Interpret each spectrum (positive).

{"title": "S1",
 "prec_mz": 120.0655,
 "peakList": [[56.050,56,"C3H6N+ loss of CH2O2 + H2O"],[74.032,4],[74.061,100,"C3H8NO+ loss of CH2O2"],[84.045,7,"C4H6NO+ loss of 2 H2O"],[91.055,10],[92.050,3],[92.058,5],[93.070,17],[102.055,21,"C4H8NO2+ loss of H2O"],[103.055,86],[106.943,2]]}
Assignment: [M+H]+ of C4H9NO3; best candidate, uncertain: threonine, CC(O)C(N)C(=O)O. Class: Carboxylic acids and derivatives. Estimated probability 0.59. RT = 12 s.
Ranked candidates for C4H9NO3 [M+H]+: threonine, CC(O)C(N)C(=O)O 59%; O=C(O)CNCCO 7%; not listed 34%

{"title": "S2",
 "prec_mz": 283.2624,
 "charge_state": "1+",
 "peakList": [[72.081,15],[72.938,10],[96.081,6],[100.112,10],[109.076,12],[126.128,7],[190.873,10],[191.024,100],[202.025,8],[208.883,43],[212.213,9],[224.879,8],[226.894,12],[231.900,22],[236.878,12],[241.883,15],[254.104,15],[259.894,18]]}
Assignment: Tentative composition C18H35O2+. Much of the strong signal is not assigned to this ion. RT = 13 s

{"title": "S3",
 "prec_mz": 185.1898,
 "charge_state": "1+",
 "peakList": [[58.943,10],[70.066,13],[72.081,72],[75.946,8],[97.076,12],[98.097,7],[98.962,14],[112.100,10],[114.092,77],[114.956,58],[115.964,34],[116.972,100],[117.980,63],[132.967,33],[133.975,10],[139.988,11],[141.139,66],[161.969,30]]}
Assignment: Fragments with one fitting formula: 141.139 C8H17N2+. Formula: undetermined. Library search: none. RT = 13 s

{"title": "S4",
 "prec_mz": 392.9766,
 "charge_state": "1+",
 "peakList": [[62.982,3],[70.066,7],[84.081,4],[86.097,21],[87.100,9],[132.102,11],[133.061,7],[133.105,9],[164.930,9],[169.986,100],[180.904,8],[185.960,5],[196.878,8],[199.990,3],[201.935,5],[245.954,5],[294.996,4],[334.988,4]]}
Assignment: Fragments with one fitting formula: 86.097 C5H12N+, 70.066 C4H8N+. Possible markers: 86.097 (leucine or isoleucine immonium). Formula: undetermined. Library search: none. RT = 22 s

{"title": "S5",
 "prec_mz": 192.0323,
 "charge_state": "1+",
 "peakList": [[58.996,26,"C2H3S+"],[62.982,11],[86.990,15,"C3H3OS+"],[88.040,33,"C3H6NO2+"],[94.066,16,"C6H8N+ loss of H2O4S"],[99.008,8,"C4H3O3+ loss of C2H7NOS"],[100.022,40,"C4H6NS+ loss of C2H4O4"],[103.022,6,"C4H7OS+ loss of C2H3NO3"],[104.050,8],[105.001,17,"C3H5O2S+ loss of C3H5NO2"],[118.065,4],[132.044,11],[146.027,100,"C5H8NO2S+ loss of CH2O2"],[146.060,54],[150.055,9],[174.014,12],[174.055,18],[174.996,7]]}
Assignment: Ion C6H10NO4S+, likely [M+H]+ of C6H9NO4S; structure open. Estimated probability 0.82. RT = 23 s.
Ranked candidates for C6H9NO4S [M+H]+: 2-(carboxymethyl)-1,3-thiazolidine-4-carboxylic acid, O=C(O)CC1NC(C(=O)O)CS1 30%; 2-methyl-1,3-thiazolidine-2,4-dicarboxylic acid, CC1(C(=O)O)NC(C(=O)O)CS1 27%; thiomorpholine-3,5-dicarboxylic acid, O=C(O)C1CSCC(C(=O)O)N1 5%; not listed 38%

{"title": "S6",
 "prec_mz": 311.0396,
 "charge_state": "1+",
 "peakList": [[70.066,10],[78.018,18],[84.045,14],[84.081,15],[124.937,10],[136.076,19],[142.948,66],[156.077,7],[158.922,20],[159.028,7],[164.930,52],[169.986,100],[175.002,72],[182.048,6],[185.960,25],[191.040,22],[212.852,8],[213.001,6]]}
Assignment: Fragments with one fitting formula: 156.077 C6H10N3O2+, 84.081 C5H10N+, 84.045 C4H6NO+, 70.066 C4H8N+. Formula: undetermined. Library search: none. RT = 23 s

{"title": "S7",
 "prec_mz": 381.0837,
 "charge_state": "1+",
 "peakList": [[70.066,13,"C4H8N+"],[72.045,13,"C3H6NO+"],[76.022,7,"C2H6NS+"],[84.045,6,"C4H6NO+"],[84.081,16,"C5H10N+"],[86.097,8,"C5H12N+"],[88.022,15,"C3H6NS+"],[99.055,7,"C4H7N2O+"],[112.087,8],[120.081,9,"C8H10N+"],[129.102,8,"C6H13N2O+"],[132.048,10,"C5H10NOS+"],[142.086,9,"C7H12NO2+"],[227.046,9],[261.126,23,"C9H22N2NaO3S+"],[283.108,30,"C11H20N2NaO3S+ loss of H3PO4"],[301.120,10,"C11H22N2NaO4S+ loss of HPO3"],[381.085,100,"C11H23N2NaO7PS+ precursor"]]}
Assignment: [M+Na]+ of C11H23N2O7PS, probably Phosphopantetheine, CC(C)(COP(=O)(O)O)C(O)C(=O)NCCC(=O)NCCS. Class: Organic phosphoric acids and derivatives. Estimated probability 0.71. RT = 32 s.
Ranked candidates for C11H23N2O7PS [M+Na]+: Phosphopantetheine, CC(C)(COP(=O)(O)O)C(O)C(=O)NCCC(=O)NCCS 71%; 4'-Phosphopantetheine, CC(C)(COO[PH](=O)O)C(O)C(=O)NCCC(=O)NCCS 5%; not listed 24%

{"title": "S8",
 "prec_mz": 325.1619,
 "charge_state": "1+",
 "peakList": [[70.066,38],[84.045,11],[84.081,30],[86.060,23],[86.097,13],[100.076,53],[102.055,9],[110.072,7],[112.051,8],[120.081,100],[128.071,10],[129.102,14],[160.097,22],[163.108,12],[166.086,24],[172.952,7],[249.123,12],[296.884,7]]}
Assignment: Fragments with one fitting formula: 163.108 C6H15N2O3+, 120.081 C8H10N+, 112.051 C4H6N3O+, 110.072 C5H8N3+, 102.055 C4H8NO2+, 100.076 C5H10NO+, 86.097 C5H12N+, 86.060 C4H8NO+, 84.081 C5H10N+, 84.045 C4H6NO+, 70.066 C4H8N+. Possible markers: 120.081 (phenylalanine immonium), 84.081 (lysine or pipecolate immonium), 70.066 (proline immonium). Formula: undetermined. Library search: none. RT = 36 s

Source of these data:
Organism or sample type: Golden Syrian hamster
Mass spectrometer: Q Exactive Plus
Run details: material: gut; method: C8 column, positive mode, Q Exactive Plus; health: infected with Leishmania donovani; treatment: antibiotics
Project: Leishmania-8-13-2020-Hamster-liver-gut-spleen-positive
